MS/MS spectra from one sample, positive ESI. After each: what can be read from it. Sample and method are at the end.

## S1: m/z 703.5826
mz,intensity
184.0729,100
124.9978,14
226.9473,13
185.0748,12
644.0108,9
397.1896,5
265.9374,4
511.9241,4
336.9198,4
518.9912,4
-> Ranked ion formulas (unconfirmed): C39H79N2O8+ (43% of fragment height). Observed at 375 s.

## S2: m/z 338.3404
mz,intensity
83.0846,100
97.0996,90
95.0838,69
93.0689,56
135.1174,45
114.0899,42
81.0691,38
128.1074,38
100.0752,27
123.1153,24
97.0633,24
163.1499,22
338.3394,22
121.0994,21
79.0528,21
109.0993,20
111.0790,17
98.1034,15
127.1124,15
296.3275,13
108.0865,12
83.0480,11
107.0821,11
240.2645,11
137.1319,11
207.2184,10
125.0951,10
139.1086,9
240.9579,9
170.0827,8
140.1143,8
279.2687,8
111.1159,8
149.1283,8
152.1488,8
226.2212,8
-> The ion is C22H44NO+. This scan alone may not settle the call. Observed at 383 s.

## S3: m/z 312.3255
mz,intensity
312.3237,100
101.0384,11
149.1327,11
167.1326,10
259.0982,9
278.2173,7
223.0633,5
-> Ion formula probably C20H42NO+. This scan alone may not settle the call. Observed at 384 s.

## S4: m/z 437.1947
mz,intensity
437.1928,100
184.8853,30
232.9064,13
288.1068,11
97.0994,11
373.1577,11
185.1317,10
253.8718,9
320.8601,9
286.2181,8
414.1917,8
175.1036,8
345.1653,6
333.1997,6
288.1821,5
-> Ion formula probably C24H30NaO6+. This scan alone may not settle the call. Observed at 385 s.

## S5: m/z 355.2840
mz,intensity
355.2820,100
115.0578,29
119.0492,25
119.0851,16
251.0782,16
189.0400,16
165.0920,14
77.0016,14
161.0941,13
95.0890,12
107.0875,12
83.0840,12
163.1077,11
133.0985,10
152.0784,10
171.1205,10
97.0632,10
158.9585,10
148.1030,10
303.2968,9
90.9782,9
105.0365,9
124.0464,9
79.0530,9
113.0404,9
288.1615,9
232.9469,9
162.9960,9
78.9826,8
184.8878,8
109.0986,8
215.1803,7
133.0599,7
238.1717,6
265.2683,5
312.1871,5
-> Ion formula probably C21H39O4+. Observed at 401 s.

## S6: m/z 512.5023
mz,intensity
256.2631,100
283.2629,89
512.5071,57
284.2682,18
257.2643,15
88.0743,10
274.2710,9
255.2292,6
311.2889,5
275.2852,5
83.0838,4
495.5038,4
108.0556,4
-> Ranked ion formulas (unconfirmed): C32H66NO3+ (65% of fragment height). If C32H66NO3+: peaks explained: 283.2629 C18H35O2+, 274.2710 C16H36NO2+, 256.2631 C16H34NO+, 255.2292 C16H31O2+, 88.0743 C4H10NO+. Observed at 404 s.

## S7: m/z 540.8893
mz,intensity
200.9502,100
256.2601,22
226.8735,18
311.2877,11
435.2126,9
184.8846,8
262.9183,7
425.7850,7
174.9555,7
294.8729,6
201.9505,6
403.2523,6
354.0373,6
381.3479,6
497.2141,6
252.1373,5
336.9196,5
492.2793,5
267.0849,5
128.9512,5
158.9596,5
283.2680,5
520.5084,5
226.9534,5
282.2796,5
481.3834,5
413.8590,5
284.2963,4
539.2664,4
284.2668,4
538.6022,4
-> Likely inorganic or metal-containing ion. This scan alone may not settle the call. Observed at 405 s.

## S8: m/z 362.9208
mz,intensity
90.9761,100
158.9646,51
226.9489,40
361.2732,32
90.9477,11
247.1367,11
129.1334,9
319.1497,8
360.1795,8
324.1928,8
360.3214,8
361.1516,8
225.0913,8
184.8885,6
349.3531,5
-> Likely inorganic or metal-containing ion. Observed at 406 s.

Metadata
Acquired on: maXis
Medium: fecal culture medium with bile salts
Run type: medium control
Strain: Parabacteroides merdae CL03T12C32
Extract: methanol
Method: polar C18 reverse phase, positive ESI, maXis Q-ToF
Time: 72 h anaerobic incubation
Project: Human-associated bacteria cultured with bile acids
